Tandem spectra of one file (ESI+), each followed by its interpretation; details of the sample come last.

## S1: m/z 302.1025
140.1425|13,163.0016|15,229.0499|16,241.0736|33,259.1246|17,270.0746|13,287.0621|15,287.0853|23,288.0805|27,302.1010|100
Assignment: The ion is C16H16NO5+. A better scan would help confirm this. Retention time: 4.4 min.

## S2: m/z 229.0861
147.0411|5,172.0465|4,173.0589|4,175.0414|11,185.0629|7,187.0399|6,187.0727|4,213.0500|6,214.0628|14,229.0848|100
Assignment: Ion C14H13O3+, likely [M+H]+ of C14H12O3; structure open. Retention time: 4.2 min.

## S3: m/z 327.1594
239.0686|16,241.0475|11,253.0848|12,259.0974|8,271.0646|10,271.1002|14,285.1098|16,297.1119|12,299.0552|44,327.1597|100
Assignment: Tentative composition C20H23O4+. Retention time: 3.8 min.

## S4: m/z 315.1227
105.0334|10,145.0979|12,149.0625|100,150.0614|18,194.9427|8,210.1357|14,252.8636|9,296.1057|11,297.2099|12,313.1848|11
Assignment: Tentative composition C18H19O5+. Some main peaks are unassigned, so the spectrum may be mixed. Retention time: 4.3 min.

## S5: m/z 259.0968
121.0659|3 <C8H9O+>,189.0553|9 <C11H9O3+ loss of C4H6O>,205.0488|13 <C11H9O4+ loss of C4H6>,217.0486|5 <C12H9O4+ loss of C3H6>,217.0858|4 <C13H13O3+ loss of C2H2O>,227.0694|12 <C14H11O3+ loss of CH4O>,229.0483|31 <C13H9O4+ loss of C2H6>,229.0899|3,243.0513|8,259.0967|100 <precursor>
Assignment: Ion C15H15O4+, likely [M+H]+ of C15H14O4; structure open. Estimated probability 0.85. Retention time: 3.7 min.
Structure candidates for C15H14O4 [M+H]+, most likely first: Xanthoxyletin, COc1c2c(cc3oc(=O)ccc13)OC(C)(C)C=C2 0.24 | 5-Methoxyseselin, COc1cc2c(c3oc(=O)ccc13)C=CC(C)(C)O2 0.07 | not listed 0.69

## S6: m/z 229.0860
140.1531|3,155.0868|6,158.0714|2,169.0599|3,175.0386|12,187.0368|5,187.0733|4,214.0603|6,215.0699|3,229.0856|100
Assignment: Ion C14H13O3+, likely [M+H]+ of C14H12O3; structure open. Retention time: 4.2 min.

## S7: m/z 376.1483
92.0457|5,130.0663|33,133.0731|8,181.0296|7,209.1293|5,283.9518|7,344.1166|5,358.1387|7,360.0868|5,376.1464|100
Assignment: Tentative composition C22H22N3OS+. A better scan would help confirm this. Retention time: 4.0 min.

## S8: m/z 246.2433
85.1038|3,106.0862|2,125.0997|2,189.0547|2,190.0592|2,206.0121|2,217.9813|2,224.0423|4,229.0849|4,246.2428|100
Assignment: Tentative composition C14H32NO2+. A better scan would help confirm this. Retention time: 4.2 min.

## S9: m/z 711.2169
207.0652|7 <C11H11O4+>,329.0665|5 <C17H13O7+>,347.0757|8 <C17H15O8+>,375.0713|35 <C18H15O9+>,376.0747|7,390.0949|12,405.1174|100 <C20H21O9+>,406.1241|18,407.1214|5 <C16H23O12+>,711.2130|20 <precursor>
Assignment: Ion C32H39O18+, likely [M+H]+ of C32H38O18; structure open. Estimated probability 0.83. Retention time: 3.7 min.

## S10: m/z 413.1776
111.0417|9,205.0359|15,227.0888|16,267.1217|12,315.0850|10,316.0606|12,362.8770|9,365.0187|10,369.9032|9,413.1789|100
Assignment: The ion is C18H30NaO9+. A better scan would help confirm this. Retention time: 3.8 min.

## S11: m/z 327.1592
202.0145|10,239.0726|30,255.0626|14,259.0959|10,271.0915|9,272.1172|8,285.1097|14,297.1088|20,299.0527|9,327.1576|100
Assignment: Ion C20H23O4+, likely [M+H]+ of C20H22O4; structure open. Retention time: 4.1 min.

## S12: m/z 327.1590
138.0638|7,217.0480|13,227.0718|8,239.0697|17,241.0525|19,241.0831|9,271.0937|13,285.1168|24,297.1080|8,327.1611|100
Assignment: Ion C20H23O4+, likely [M+H]+ of C20H22O4; structure open. Retention time: 4.0 min.

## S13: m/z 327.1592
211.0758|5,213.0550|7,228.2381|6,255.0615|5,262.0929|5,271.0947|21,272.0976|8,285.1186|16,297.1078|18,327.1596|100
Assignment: Ion C20H23O4+, likely [M+H]+ of C20H22O4; structure open. Retention time: 4.2 min.

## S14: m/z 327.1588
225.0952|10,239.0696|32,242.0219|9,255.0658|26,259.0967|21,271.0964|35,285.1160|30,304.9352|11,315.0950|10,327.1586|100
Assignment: Ion C20H23O4+, likely [M+H]+ of C20H22O4; structure open. Retention time: 4.2 min.

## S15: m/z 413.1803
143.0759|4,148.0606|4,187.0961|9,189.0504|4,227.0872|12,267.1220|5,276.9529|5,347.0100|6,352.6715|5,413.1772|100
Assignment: The ion is C18H30NaO9+. A better scan would help confirm this. Retention time: 3.8 min.

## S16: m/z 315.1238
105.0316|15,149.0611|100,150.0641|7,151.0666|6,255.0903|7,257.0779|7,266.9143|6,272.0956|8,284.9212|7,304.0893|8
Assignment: Tentative composition C18H19O5+. A better scan would help confirm this. Retention time: 3.8 min.

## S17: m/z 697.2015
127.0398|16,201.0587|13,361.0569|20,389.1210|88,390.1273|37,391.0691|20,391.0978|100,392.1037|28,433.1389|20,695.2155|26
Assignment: The ion is C31H37O18+. A better scan would help confirm this. Retention time: 3.8 min.

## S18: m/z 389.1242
169.0108|4,197.0112|6,316.0599|3,331.0844|4,341.0652|6 <C18H13O7+ loss of C2H8O>,343.0501|3,359.0771|32 <C18H15O8+ loss of C2H6>,360.0794|9,374.1001|8,389.1237|100 <precursor>
Assignment: Ion C20H21O8+, likely [M+H]+ of C20H20O8; structure open. A better scan would help confirm this. Estimated probability 0.78. Retention time: 4.4 min.

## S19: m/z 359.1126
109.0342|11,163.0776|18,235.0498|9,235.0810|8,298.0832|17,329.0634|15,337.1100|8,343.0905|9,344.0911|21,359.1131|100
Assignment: Tentative composition C19H19O7+. Retention time: 3.6 min.

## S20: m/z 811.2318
127.0403|12 <C6H7O3+>,145.0480|10 <C6H9O4+>,289.0898|7 <C12H17O8+>,307.1017|6 <C12H19O9+>,325.1036|7,361.0918|100 <C18H17O8+>,362.0976|27,383.1101|7 <C21H19O7+>,809.2773|7,811.2237|50 <precursor>
Assignment: Tentative composition C36H43O21+. A better scan would help confirm this. Estimated probability 0.79. Retention time: 3.9 min.

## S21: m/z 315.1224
105.0321|8 <C7H5O+>,149.0609|100 <C9H9O2+>,150.0658|17,175.0407|12,182.1230|10,203.9491|8,271.0927|7,287.1346|8,299.2679|7,313.1223|7
Assignment: Tentatively Diethylene glycol dibenzoate, O=C(OCCOCCOC(=O)c1ccccc1)c1ccccc1 (C18H18O5, [M+H]+). Estimated probability 0.56. Retention time: 3.7 min.
Structure candidates for C18H18O5 [M+H]+, most likely first: Diethylene glycol dibenzoate, O=C(OCCOCCOC(=O)c1ccccc1)c1ccccc1 0.56 | not listed 0.44

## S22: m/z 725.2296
205.1243|19,318.0695|10,361.0908|12 <C18H17O8+>,386.0886|16,389.0843|21 <C19H17O9+>,390.0956|16,419.1300|100 <C21H23O9+>,547.2642|26,553.8617|18,723.3583|11
Assignment: Tentative composition C33H41O18+. Estimated probability 0.60. Retention time: 4.1 min.
Structure candidates for C33H40O18 [M+H]+, most likely first: Natsudaidain 3-(4-O-3-hydroxy-3-methylglutaroylglucoside), COc1ccc(-c2oc3c(OC)c(OC)c(OC)c(OC)c3c(=O)c2OC2OC(CO)C(OC(=O)CC(C)(O)CC(=O)O)C(O)C2O)cc1OC 0.15 | COc1ccc(-c2oc3c(OC)c(OC)c(OC)c(OC)c3c(=O)c2OC2OC(COC(=O)CC(C)(O)CC(=O)O)C(O)C(O)C2O)cc1OC 0.04 | not listed 0.81

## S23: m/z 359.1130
133.0747|5,149.0551|4,163.0707|9,301.0744|4,324.1537|4,328.9597|4,329.0657|33 <C17H13O7+ loss of C2H6>,330.0710|12,344.0898|13,359.1123|100 <precursor>
Assignment: Tentative composition C19H19O7+. Estimated probability 0.69. Retention time: 3.9 min.

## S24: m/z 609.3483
169.1226|32 <C10H17O2+>,207.0669|42,289.2517|52 <C20H33O+>,290.2620|29,303.0828|28,305.2487|33 <C20H33O2+>,307.2630|100 <C20H35O2+>,308.2664|37,323.2560|26 <C20H35O3+>,325.2730|70 <C20H37O3+>
Assignment: Tentative composition C29H53O13+. Another ion of the same compound would help confirm this. Estimated probability 0.60. Retention time: 3.6 min.

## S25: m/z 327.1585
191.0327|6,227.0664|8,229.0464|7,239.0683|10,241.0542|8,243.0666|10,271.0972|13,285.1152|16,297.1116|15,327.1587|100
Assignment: Ion C20H23O4+, likely [M+H]+ of C20H22O4; structure open. Retention time: 4.2 min.

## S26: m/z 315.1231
105.0367|9,119.0323|15,149.0588|100 <C9H9O2+>,173.0128|8,235.1234|6,237.0299|6,250.0681|9,254.0442|12,267.0769|9,313.1156|7
Assignment: Tentatively Diethylene glycol dibenzoate, O=C(OCCOCCOC(=O)c1ccccc1)c1ccccc1 (C18H18O5, [M+H]+). Estimated probability 0.56. Retention time: 3.8 min.
Structure candidates for C18H18O5 [M+H]+, most likely first: Diethylene glycol dibenzoate, O=C(OCCOCCOC(=O)c1ccccc1)c1ccccc1 0.56 | not listed 0.44

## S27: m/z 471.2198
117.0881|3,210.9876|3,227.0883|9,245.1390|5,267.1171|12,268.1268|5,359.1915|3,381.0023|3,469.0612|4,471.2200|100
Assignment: The ion is C21H36NaO10+. A better scan would help confirm this. Retention time: 4.2 min.

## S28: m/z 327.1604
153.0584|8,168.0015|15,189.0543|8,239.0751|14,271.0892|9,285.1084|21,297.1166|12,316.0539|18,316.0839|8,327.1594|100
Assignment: Tentative composition C20H23O4+. A better scan would help confirm this. Retention time: 4.2 min.

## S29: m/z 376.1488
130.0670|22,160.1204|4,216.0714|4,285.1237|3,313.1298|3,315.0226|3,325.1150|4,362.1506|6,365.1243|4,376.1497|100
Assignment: Tentative composition C22H22N3OS+. A better scan would help confirm this. Retention time: 3.9 min.

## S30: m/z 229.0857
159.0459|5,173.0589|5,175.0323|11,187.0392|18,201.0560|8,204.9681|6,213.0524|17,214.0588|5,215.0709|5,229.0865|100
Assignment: The ion is C14H13O3+. Retention time: 4.3 min.

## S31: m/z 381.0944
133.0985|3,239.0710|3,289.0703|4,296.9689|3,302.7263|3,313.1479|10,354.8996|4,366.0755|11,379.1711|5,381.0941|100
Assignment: Tentative composition C19H18NaO7+. A better scan would help confirm this. Retention time: 4.0 min.

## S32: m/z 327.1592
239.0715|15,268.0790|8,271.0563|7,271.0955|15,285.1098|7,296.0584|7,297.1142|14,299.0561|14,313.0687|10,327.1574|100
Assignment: Tentative composition C20H23O4+. Retention time: 4.1 min.

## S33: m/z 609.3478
123.1163|23 <C9H15+>,139.1117|24 <C9H15O+>,207.0649|57 <C11H11O4+>,208.0721|22,289.2517|46 <C20H33O+>,307.2620|100 <C20H35O2+>,323.2590|26 <C20H35O3+>,325.2704|26 <C20H37O3+>,343.2801|30,349.1353|17 <C11H25O12+>
Assignment: Tentative composition C29H53O13+. Another ion of the same compound would help confirm this. Estimated probability 0.62. Retention time: 3.6 min.

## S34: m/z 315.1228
81.0697|9 <C6H9+>,95.0479|8 <C6H7O+>,105.0352|14,108.0815|14,133.0989|12,149.0293|11,149.0593|100 <C9H9O2+>,231.1110|10,245.1272|9,292.9586|8
Assignment: Tentatively Diethylene glycol dibenzoate, O=C(OCCOCCOC(=O)c1ccccc1)c1ccccc1 (C18H18O5, [M+H]+). A better scan would help confirm this. Estimated probability 0.53. Retention time: 4.4 min.
Structure candidates for C18H18O5 [M+H]+, most likely first: Diethylene glycol dibenzoate, O=C(OCCOCCOC(=O)c1ccccc1)c1ccccc1 0.53 | 3,9,10-trimethoxypterocarpan, COc1ccc2c(c1)OCC1c3ccc(OC)c(OC)c3OC21 0.03 | not listed 0.44

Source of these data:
Organism: Citrus sinensis
Acquired on: maXis 4G
Preparation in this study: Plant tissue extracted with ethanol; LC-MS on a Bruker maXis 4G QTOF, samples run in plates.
This injection: health: Survivor; genotype: rootstock: Swingle; hlb disease rating: 1; material: Leaf; strain: Hamlin
Dataset: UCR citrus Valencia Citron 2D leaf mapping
